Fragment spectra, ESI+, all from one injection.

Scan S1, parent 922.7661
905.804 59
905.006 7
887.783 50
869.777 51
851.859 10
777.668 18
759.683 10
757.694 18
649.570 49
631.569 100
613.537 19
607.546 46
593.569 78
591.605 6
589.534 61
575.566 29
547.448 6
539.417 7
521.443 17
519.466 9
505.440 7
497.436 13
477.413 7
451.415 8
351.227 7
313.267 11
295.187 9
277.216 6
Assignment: Ion formula C55H104NO9+; adduct and structure open. This scan alone may not settle the call. Observed at 61.3 min.

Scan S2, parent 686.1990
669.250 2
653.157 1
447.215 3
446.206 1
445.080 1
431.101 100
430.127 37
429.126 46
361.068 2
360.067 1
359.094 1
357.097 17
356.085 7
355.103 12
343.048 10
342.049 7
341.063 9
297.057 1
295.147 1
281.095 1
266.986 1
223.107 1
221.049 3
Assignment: Likely siloxane background ion. This scan alone may not settle the call. Confidence 0.93. Observed at 61.4 min.

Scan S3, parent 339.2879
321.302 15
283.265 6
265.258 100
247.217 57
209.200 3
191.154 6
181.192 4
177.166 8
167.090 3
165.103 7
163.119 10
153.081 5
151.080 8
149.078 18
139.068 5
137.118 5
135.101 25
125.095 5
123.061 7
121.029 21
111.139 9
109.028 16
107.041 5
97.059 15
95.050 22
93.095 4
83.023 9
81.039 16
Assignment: Ion formula probably C21H39O3+. This scan alone may not settle the call. Some main peaks are unassigned, so the spectrum may be mixed. Observed at 61.5 min.

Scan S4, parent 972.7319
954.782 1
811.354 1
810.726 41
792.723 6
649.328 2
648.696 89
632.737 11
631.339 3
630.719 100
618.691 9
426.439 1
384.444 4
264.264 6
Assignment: Ion formula C54H102NO13+; adduct and structure open. This scan alone may not settle the call. Observed at 61.7 min.

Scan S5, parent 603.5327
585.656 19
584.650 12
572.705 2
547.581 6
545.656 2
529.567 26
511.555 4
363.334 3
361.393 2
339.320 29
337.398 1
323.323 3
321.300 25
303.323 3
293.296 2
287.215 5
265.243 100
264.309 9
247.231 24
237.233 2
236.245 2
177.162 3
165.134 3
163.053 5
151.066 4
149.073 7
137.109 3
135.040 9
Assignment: Ion formula probably C39H71O4+. Some main peaks are unassigned, so the spectrum may be mixed. Observed at 61.7 min.

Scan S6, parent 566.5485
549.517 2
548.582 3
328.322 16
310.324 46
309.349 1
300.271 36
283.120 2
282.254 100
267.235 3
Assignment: Ion formula probably C36H72NO3+. Confidence 0.75. Observed at 61.8 min.

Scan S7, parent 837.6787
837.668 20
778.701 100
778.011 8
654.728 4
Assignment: Ion formula C47H95N2NaO6P+; adduct and structure open. This scan alone may not settle the call. Observed at 61.9 min.

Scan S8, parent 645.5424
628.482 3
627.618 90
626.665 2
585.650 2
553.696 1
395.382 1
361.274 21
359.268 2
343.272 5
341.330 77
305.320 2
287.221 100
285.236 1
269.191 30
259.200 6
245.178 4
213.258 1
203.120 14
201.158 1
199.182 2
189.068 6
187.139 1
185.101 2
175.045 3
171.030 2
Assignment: Ion formula probably C41H73O5+. Observed at 61.9 min.

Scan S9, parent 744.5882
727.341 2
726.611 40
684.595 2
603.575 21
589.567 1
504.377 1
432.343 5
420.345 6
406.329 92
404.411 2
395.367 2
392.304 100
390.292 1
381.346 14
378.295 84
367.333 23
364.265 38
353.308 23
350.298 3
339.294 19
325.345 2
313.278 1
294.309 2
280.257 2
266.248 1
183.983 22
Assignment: Ion formula probably C42H83NO7P+. Observed at 61.9 min.

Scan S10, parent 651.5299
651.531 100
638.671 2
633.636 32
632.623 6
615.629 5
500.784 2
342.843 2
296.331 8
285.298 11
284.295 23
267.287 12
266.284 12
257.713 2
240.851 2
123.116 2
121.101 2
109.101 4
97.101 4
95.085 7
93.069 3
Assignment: By mass alone: 121.101 C9H13+, 109.101 C8H13+, 97.101 C7H13+, 95.085 C7H11+, 93.069 C7H9+. No confident formula. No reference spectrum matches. Observed at 62.1 min.

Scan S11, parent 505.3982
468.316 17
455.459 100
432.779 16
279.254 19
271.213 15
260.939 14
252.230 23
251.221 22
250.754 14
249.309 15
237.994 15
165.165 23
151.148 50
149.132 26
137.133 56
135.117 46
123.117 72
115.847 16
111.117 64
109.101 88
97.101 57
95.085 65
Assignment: Ion formula probably C30H53N2O4+. This scan alone may not settle the call. Confidence 0.80. Observed at 62.2 min.

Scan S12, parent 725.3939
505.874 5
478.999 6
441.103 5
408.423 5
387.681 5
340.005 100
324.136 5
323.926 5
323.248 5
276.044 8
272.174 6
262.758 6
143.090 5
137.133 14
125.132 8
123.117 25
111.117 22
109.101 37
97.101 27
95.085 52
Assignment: By mass alone: 123.117 C9H15+, 111.117 C8H15+, 109.101 C8H13+, 97.101 C7H13+, 95.085 C7H11+. No confident formula. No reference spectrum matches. Observed at 62.4 min.

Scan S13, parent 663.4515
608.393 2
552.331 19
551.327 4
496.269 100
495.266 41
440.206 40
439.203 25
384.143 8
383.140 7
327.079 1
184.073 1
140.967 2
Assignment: Ion formula C42H64O4P+; adduct and structure open. Some main peaks are unassigned, so the spectrum may be mixed. Observed at 62.6 min.

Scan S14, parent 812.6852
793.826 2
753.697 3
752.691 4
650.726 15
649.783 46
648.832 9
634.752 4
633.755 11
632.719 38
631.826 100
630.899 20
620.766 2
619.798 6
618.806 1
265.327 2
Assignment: Ion formula probably C48H95NO6P+. This ion alone may not settle the call. Some main peaks are unassigned, so the spectrum may be mixed. Observed at 62.8 min.

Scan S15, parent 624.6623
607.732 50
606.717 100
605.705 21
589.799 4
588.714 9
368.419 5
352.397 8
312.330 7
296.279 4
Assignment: Ion formula probably C41H86NO2+. This scan alone may not settle the call. Observed at 63.0 min.

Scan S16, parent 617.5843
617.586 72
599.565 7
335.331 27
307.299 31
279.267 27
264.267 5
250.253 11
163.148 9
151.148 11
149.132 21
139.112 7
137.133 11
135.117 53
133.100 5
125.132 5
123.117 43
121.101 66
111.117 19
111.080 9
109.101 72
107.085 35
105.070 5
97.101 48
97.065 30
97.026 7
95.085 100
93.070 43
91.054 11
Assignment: Ion formula probably C41H77O3+. This scan alone may not settle the call. Confidence 0.76. Observed at 63.2 min.

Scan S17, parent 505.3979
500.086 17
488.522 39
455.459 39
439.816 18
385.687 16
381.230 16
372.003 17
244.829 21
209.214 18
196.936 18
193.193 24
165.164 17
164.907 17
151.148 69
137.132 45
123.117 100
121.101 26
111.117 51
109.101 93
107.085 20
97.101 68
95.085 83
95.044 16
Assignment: Ion formula probably C30H53N2O4+. This scan alone may not settle the call. Confidence 0.72. Observed at 63.2 min.

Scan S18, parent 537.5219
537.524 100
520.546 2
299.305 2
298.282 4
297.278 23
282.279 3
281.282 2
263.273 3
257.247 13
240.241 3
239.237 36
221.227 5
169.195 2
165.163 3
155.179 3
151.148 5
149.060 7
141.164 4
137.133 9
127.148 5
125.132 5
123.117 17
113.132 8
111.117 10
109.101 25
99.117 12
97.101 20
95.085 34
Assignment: Ion formula probably C35H69O3+. This ion alone may not settle the call. Confidence 0.56. Observed at 63.4 min.

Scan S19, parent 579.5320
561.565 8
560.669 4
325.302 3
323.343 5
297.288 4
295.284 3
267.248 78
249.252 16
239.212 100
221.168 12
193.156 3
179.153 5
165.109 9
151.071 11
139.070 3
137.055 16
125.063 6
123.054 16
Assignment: Ion formula C37H71O4+; adduct and structure open. This scan alone may not settle the call. Observed at 63.4 min.

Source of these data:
Organism: Homo sapiens
Mass spectrometer: LTQ Orbitrap Velos
This injection: method: lipidomics, positive mode; treatment: MERS-CoV expressing RFP infection; time: 0 hours; material: Calu-3 2B4 cells
Dataset: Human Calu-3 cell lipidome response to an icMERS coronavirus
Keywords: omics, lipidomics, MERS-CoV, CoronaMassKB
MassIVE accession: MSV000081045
